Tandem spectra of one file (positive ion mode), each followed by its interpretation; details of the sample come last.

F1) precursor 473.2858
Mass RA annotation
86.1014 0.53
116.0751 0.26
120.0851 0.51 C5H14NS+
172.1196 0.16
187.1477 0.69 C14H19+
199.1840 0.15
200.1431 0.31 C14H18N+
201.1275 0.25 C14H17O+
215.1427 0.39
217.1394 0.38 C10H21N2OS+
228.1371 0.15
229.1232 0.15 C15H17O2+
229.1582 1.00
263.1419 0.30
Call: Tentative composition C22H41N4O5S+. A better scan would help confirm this. Retention 232 s.

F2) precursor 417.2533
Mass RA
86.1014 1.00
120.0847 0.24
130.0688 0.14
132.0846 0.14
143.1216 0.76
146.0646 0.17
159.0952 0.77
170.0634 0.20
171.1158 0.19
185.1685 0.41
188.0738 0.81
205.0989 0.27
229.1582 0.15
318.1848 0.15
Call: Composition C22H33N4O4+; not identified further. Much of the strong signal is not assigned to this ion. Retention 233 s.

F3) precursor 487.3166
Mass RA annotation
86.1013 1.00
110.0758 0.15
120.0848 0.27
132.1061 0.18
145.0647 0.33 C10H9O+
159.0952 0.22
197.1327 0.30 C15H17+
199.1839 0.36
201.1263 0.15 C9H17N2O3+
215.1418 0.73 C10H19N2O3+
227.1788 0.16
243.1372 0.71
245.1889 0.22 C12H25N2O3+
263.1425 0.28
Call: C23H43N4O7+; most likely C23H42N4O7 as [M+H]+. No structure assigned. Retention 234 s.

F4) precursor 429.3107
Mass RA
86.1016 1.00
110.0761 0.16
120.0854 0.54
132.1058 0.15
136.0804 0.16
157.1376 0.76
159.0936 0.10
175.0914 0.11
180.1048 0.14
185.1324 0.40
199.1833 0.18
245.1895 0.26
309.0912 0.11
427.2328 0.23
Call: C21H41N4O5+; most likely C21H40N4O5 as [M+H]+. No structure assigned. Much of the strong signal is not assigned to this ion. Retention 234 s.

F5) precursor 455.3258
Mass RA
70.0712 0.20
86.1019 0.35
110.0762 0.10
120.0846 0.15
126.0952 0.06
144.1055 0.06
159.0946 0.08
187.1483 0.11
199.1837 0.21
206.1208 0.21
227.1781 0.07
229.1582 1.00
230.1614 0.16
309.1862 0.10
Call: C23H43N4O5+; most likely C23H42N4O5 as [M+H]+. No structure assigned. Much of the strong signal is not assigned to this ion. Retention 236 s.

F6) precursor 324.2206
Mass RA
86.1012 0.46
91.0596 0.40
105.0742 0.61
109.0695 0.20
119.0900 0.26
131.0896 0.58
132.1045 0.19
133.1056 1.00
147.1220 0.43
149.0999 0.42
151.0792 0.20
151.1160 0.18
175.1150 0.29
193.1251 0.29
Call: Tentative composition C18H30NO4+. Much of the strong signal is not assigned to this ion. Retention 237 s.

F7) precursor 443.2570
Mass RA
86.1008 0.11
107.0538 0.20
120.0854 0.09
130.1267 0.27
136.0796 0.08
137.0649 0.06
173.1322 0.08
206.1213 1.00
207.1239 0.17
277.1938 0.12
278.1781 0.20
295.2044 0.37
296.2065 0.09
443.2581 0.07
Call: Tentative composition C25H35N2O5+. A better scan would help confirm this. Much of the strong signal is not assigned to this ion. Retention 238 s.

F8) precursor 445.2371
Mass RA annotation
72.0868 0.06
86.1014 0.03
120.0849 0.03
137.0637 0.62
138.0672 0.07
173.1325 0.04 C13H17+
179.0738 0.13
206.1217 0.09
250.1470 1.00 C14H20NO3+ (C10H13NO3 lost)
251.1498 0.20
267.1734 0.74 C14H23N2O3+ (C10H10O3 lost)
268.1763 0.15
295.2053 0.04
445.2342 0.08 C24H33N2O6+ (precursor)
Call: Tentatively JBIR-94, COc1cc(CCC(=O)NCCCCNC(=O)CCc2ccc(O)c(OC)c2)ccc1O (C24H32N2O6, [M+H]+). Class: Phenols. Retention 239 s.
Candidates for C24H32N2O6 [M+H]+, with the chance of each: JBIR-94, COc1cc(CCC(=O)NCCCCNC(=O)CCc2ccc(O)c(OC)c2)ccc1O: 0.67; something else: 0.33

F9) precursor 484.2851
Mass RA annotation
86.1015 0.15
107.0546 0.09
110.0755 0.11
156.0807 0.14 C11H10N+
171.1530 0.09
206.1209 1.00
207.1243 0.18
215.1432 0.12 C15H19O+
243.1357 0.11 C11H19N2O4+
277.1942 0.19
318.2206 0.48
319.2121 0.15
336.2304 0.47 C18H30N3O3+ (C9H8O2 lost)
337.2339 0.09
Call: Tentative composition C27H38N3O5+. A better scan would help confirm this. Retention 240 s.

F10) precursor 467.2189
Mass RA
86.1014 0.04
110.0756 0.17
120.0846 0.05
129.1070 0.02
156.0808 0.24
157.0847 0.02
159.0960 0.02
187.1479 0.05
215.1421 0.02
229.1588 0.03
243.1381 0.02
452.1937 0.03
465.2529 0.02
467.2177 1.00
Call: Tentative composition C24H32N2NaO6+. Another ion of the same compound would help confirm this. Retention 242 s.

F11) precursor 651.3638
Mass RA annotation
229.1583 0.32
264.1259 0.65 C14H18NO4+
282.1366 0.48 C14H20NO5+
311.1780 0.47 C19H23N2O2+
339.1730 0.41 C20H23N2O3+
341.1883 0.61 C20H25N2O3+
359.1992 1.00 C20H27N2O4+
369.1834 0.46 C21H25N2O4+
377.2090 0.37
387.1938 0.75 C21H27N2O5+
405.2046 0.30 C21H29N2O6+
452.2562 0.30
482.2669 0.34
500.2769 0.30 C27H38N3O6+ (C5H13NO4 lost)
Call: C32H51N4O10+; most likely C32H50N4O10 as [M+H]+. No structure assigned. Class: Carboxylic acids and derivatives. A better scan would help confirm this. Retention 243 s.
Candidates for C32H50N4O10 [M+H]+, with the chance of each: CC(C)CC(NC(=O)C(Cc1ccccc1)NCC(=O)C(O)C(O)C(O)CO)C(=O)NC(CC(C)C)C(=O)N1CCCC1C(=O)O (in silico): 0.14; something else: 0.86

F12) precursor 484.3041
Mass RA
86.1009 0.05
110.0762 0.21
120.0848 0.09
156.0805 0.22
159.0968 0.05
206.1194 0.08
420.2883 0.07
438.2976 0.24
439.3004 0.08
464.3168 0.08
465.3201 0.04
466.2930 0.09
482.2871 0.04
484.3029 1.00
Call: Precursor loses H2O to 466.2930, CH2O2 to 438.2976, CH2O2 + H2O to 420.2883. Retention 245 s.

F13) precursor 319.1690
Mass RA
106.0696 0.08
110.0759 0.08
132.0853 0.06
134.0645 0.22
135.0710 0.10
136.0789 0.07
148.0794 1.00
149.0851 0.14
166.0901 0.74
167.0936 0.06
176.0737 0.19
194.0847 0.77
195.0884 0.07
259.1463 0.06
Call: Tentative composition C17H23N2O4+. A better scan would help confirm this. Much of the strong signal is not assigned to this ion. Retention 246 s.

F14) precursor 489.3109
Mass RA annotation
86.1013 0.37
87.1043 0.03
116.0748 0.28
120.0849 0.67
121.0883 0.06
199.1837 0.07
229.1579 0.25
230.1601 0.05
233.1679 1.00 C14H21N2O+
234.1709 0.21
261.1625 0.44 C15H21N2O2+
262.1652 0.09
263.1424 0.04
487.3493 0.04
Call: C26H41N4O5+; most likely C26H40N4O5 as [M+H]+. No structure assigned. Class: Polypeptides. A better scan would help confirm this. Retention 249 s.

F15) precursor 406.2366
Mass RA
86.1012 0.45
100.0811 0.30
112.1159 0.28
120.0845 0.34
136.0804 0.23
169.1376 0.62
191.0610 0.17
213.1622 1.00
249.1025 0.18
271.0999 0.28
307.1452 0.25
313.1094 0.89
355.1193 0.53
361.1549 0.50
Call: Tentative composition C21H32N3O5+. A better scan would help confirm this. Much of the strong signal is not assigned to this ion. Retention 249 s.

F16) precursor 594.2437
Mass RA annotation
120.0849 0.18 C5H14NS+
126.0266 0.24
208.0667 0.30 C7H14NO4S+
227.1462 0.17
263.1416 0.20
335.2399 0.73
336.2415 0.22
337.2526 0.16 C24H33O+
353.2497 0.23
460.2534 0.61
461.2588 0.18
462.2683 0.36
478.2642 1.00
479.2668 0.32
Call: C26H44NO10S2+; most likely C26H43NO10S2 as [M+H]+. No structure assigned. Class: Steroids and steroid derivatives. Retention 250 s.
Candidates for C26H43NO10S2 [M+H]+, with the chance of each: CC(CCC(=O)NCCS(=O)(=O)O)C1CCC2C3C(=O)CC4CC(OS(=O)(=O)O)CCC4(C)C3CC(O)C12C (in silico): 0.04; CC(CCC(=O)NCCS(=O)(=O)O)C1CCC2C3C(OS(=O)(=O)O)CC4CC(=O)CCC4(C)C3CC(O)C12C (in silico): 0.03; CC(CCC(=O)NCCS(=O)(=O)O)C1CCC2C3C(O)CC4CC(=O)CCC4(C)C3CC(OS(=O)(=O)O)C12C (in silico): 0.03; something else: 0.90

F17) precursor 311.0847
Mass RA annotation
92.0543 0.20 C3H10NS+
108.0487 0.38 C3H10NOS+
127.0540 0.03
141.0573 0.04
154.0647 0.11
155.0724 0.09 C8H11O3+ (C4H4N4OS lost)
156.0152 0.41
156.0804 1.00 C11H10N+ (CH5N3O4S lost)
157.0826 0.06
173.0621 0.08
218.0264 0.09
230.0825 0.05
245.1060 0.14 C12H13N4O2+ (H2O2S lost)
311.0834 0.20 C12H15N4O4S+ (precursor)
Call: Likely Sulfadimethoxine, COc1cc(NS(=O)(=O)c2ccc(N)cc2)nc(OC)n1 (C12H14N4O4S, [M+H]+). Class: Benzene and substituted derivatives. Retention 251 s.
Candidates for C12H14N4O4S [M+H]+, with the chance of each: Sulfadimethoxine, COc1cc(NS(=O)(=O)c2ccc(N)cc2)nc(OC)n1: 0.79; sulphamoprine, COc1cc(OC)nc(NS(=O)(=O)c2ccc(N)cc2)n1: 0.09; Sulfadoxine, COc1ncnc(NS(=O)(=O)c2ccc(N)cc2)c1OC: 0.05; something else: 0.07

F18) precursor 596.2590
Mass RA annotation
126.0259 0.15
199.1512 0.05
208.0669 0.12 C7H14NO4S+
209.1349 0.05 C16H17+
213.1671 0.06
227.1458 0.12
319.2444 0.15
320.2478 0.05
337.2545 0.44 C24H33O+
338.2583 0.12
462.2686 1.00
463.2716 0.32
464.2694 0.08
480.2784 0.09
Call: Tentatively 3-Sulfocholyltaurine, CC(CCC(=O)NCCS(=O)(=O)O)C1CCC2C3C(O)CC4CC(OS(=O)(=O)O)CCC4(C)C3CC(O)C12C or a related isomer (C26H45NO10S2, [M+H]+). Class: Steroids and steroid derivatives. Retention 252 s.
Candidates for C26H45NO10S2 [M+H]+, with the chance of each: 3-Sulfocholyltaurine, CC(CCC(=O)NCCS(=O)(=O)O)C1CCC2C3C(O)CC4CC(OS(=O)(=O)O)CCC4(C)C3CC(O)C12C: 0.40; CC(CCC(=O)NCCS(=O)(=O)O)C1CCC2C3C(OS(=O)(=O)O)CC4CC(O)CCC4(C)C3CC(O)C12C: 0.13; CC(CCC(=O)NCCS(=O)(=O)O)C1CCC2C3C(OS(=O)(=O)O)C(O)C4CC(O)CCC4(C)C3CCC12C: 0.06; something else: 0.41

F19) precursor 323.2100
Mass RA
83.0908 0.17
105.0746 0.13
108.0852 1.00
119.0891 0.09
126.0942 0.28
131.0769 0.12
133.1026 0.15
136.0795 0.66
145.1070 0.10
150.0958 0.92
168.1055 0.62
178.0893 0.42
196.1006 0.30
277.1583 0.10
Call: Not annotated. Retention 255 s.

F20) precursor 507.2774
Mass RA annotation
86.1021 0.07
120.0855 0.25 C5H14NS+
126.0264 0.24
137.0995 0.06
175.1529 0.07
185.1371 0.08 C11H21S+
203.1455 0.11 C14H19O+
221.1566 0.26
263.1420 0.06
381.2767 0.08 C21H37N2O4+ (C2H6O4S lost)
382.2623 0.48
383.2664 0.11
435.2560 0.21 C20H39N2O6S+ (C3H4O2 lost)
507.2764 1.00
Call: Tentative composition C23H43N2O8S+. Retention 255 s.

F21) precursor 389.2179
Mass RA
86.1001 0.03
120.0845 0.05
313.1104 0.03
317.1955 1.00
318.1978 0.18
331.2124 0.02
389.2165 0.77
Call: Tentatively CCCCOCCOCCOCCOCCOCCOCCC(=O)O (C17H34O8, [M+Na]+). A better scan would help confirm this. Retention 255 s.
Candidates for C17H34O8 [M+Na]+, with the chance of each: CCCCOCCOCCOCCOCCOCCOCCC(=O)O: 0.63; something else: 0.37

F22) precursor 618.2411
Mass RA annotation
148.0077 0.81 C4H6NO3S+
337.2534 0.16
395.2578 0.53
396.2570 0.18
462.2693 0.23
464.2736 0.15 C22H42NO7S+ (C4H3NaO3S lost)
484.2504 0.80
485.2516 0.21
502.2607 0.87
503.2641 0.26
520.2711 1.00 C26H43NNaO6S+ (H2O4S lost)
521.2715 0.32
536.2441 0.16
538.2808 0.17 C26H45NNaO7S+ (SO3 lost)
Call: Tentatively 3-Sulfocholyltaurine, CC(CCC(=O)NCCS(=O)(=O)O)C1CCC2C3C(O)CC4CC(OS(=O)(=O)O)CCC4(C)C3CC(O)C12C or a related isomer (C26H45NO10S2, [M+Na]+). Class: Steroids and steroid derivatives. Retention 258 s.
Candidates for C26H45NO10S2 [M+Na]+, with the chance of each: 3-Sulfocholyltaurine, CC(CCC(=O)NCCS(=O)(=O)O)C1CCC2C3C(O)CC4CC(OS(=O)(=O)O)CCC4(C)C3CC(O)C12C: 0.13; CC(CCC(=O)NCCS(=O)(=O)O)C1CCC2C3C(OS(=O)(=O)O)CC4CC(O)CCC4(C)C3CC(O)C12C: 0.09; CC(CCC(=O)NCCS(=O)(=O)O)C1CCC2C3C(OS(=O)(=O)O)C(O)C4CC(O)CCC4(C)C3CCC12C: 0.07; something else: 0.71

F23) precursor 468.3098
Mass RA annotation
86.1018 0.14
110.0759 0.48
120.0844 0.08
156.0805 0.78 C11H10N+
157.0849 0.06
159.0963 0.07
175.0903 0.07
199.1843 0.14
227.1770 0.07 C12H23N2O2+
245.1886 0.05 C12H25N2O3+
422.3033 0.21 C23H40N3O4+ (CH2O2 lost)
423.3032 0.05
466.2917 0.06
468.3082 1.00 C24H42N3O6+ (precursor)
Call: C24H42N3O6+; most likely C24H41N3O6 as [M+H]+. No structure assigned. A better scan would help confirm this. Retention 261 s.

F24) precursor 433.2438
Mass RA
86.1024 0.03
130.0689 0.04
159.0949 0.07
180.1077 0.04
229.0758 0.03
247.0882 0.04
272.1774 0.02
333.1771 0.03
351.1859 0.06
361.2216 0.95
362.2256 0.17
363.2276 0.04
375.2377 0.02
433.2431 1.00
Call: Tentative composition C19H38NaO9+. Retention 261 s.
Candidates for C19H38O9 [M+Na]+, with the chance of each: CCCCOCCOCCOCCOCCOCCOCCOCCC(=O)O: 0.23; something else: 0.77

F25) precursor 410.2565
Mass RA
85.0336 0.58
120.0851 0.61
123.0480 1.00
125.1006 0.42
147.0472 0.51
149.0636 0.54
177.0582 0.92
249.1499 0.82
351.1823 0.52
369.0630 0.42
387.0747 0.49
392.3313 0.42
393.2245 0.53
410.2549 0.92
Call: Precursor loses C3H9N to 351.1823. Retention 263 s.

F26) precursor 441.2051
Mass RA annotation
107.0906 0.06
120.0842 0.06
126.0249 0.06
130.0695 0.06
133.1046 0.05
145.0313 0.34
146.0363 0.06
149.0630 0.06
177.0582 1.00
178.0613 0.10
251.1822 0.09 C19H23+ (C5H6N2O6 lost)
265.1567 0.07 C14H21N2O3+ (C10H8O3 lost)
269.1918 0.16 C19H25O+ (C5H4N2O5 lost)
343.1596 0.07
Call: [M+H]+ of C24H28N2O6; probably Diferuloyl putrescine, COc1cc(C=CC(=O)NCCCCNC(=O)C=Cc2ccc(O)c(OC)c2)ccc1O or a near isomer. Class: Cinnamic acids and derivatives. Retention 265 s.
Candidates for C24H28N2O6 [M+H]+, with the chance of each: Diferuloyl putrescine, COc1cc(C=CC(=O)NCCCCNC(=O)C=Cc2ccc(O)c(OC)c2)ccc1O: 0.45; COc1cc(C=CC(=O)N(CCCCN)C(=O)C=Cc2ccc(O)c(OC)c2)ccc1O: 0.08; COc1ccc(C=CC(=O)NCCCCNC(=O)C=Cc2ccc(OC)c(O)c2)cc1O: 0.06; something else: 0.41

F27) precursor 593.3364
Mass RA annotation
343.1670 1.00 C19H23N2O4+
344.1733 0.66
345.1769 0.14
466.2345 0.06 C26H32N3O5+ (C7H13NO lost)
467.2412 0.06
468.2495 0.14 C26H34N3O5+ (C7H11NO lost)
469.2560 0.11
470.2610 0.03
591.3180 0.18
593.3332 0.22 C33H45N4O6+ (precursor)
Call: C33H45N4O6+; most likely C33H44N4O6 as [M+H]+. No structure assigned. Class: Tetrapyrroles and derivatives. Retention 265 s.
Candidates for C33H44N4O6 [M+H]+, with the chance of each: CCC1=C(C)C(=O)NC1CC1=NC(=Cc2[nH]c(CC3NC(=O)C(CC)C3C)c(C)c2CCC(=O)O)C(CCC(=O)O)=C1C (in silico): 0.12; CCC=C(C)C(Cc1[nH]c(C=C2N=C(CC3NC(=O)C(C)=C3CC)C(C)=C2CCC(=O)O)c(CCC(=O)O)c1C)NC=O: 0.04; something else: 0.84

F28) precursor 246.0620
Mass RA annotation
145.0682 0.07
160.0786 0.06
166.0657 0.06 C12H8N+ (CH4O2S lost)
182.0633 0.12
184.0776 0.09 C12H10NO+ (CH2OS lost)
194.0646 0.08
195.0684 0.05
204.0514 0.14
212.0743 0.21
213.0796 0.12
228.0508 1.00 C13H10NOS+ (H2O lost)
229.0547 0.11
230.0509 0.05
246.0604 0.11 C13H12NO2S+ (precursor)
Call: Tentative composition C13H12NO2S+. A better scan would help confirm this. Retention 267 s.

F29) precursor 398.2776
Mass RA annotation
72.0888 0.04
103.0803 0.17
110.0756 0.05
120.0861 0.04
131.0739 0.89
132.0767 0.05
263.0856 0.05
273.1743 0.04
331.2117 1.00 C17H31O6+ (CH9NO2 lost)
361.2868 0.05
364.2866 0.06
379.2961 0.06
381.3133 0.04
396.2455 0.07
Call: Tentative composition C18H40NO8+. Another ion of the same compound would help confirm this. Retention 269 s.

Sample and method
Source: Mus musculus
Instrument: impact
Infection phase: post
Health: healthy
Time: day 64 post-infection
Extract: 50% methanol
Latitude and longitude as deposited: 32.84 N, 117.26 W
Material: feces
Treatment: uninfected control
Method: LC-MS C18 positive ESI, maXis Impact
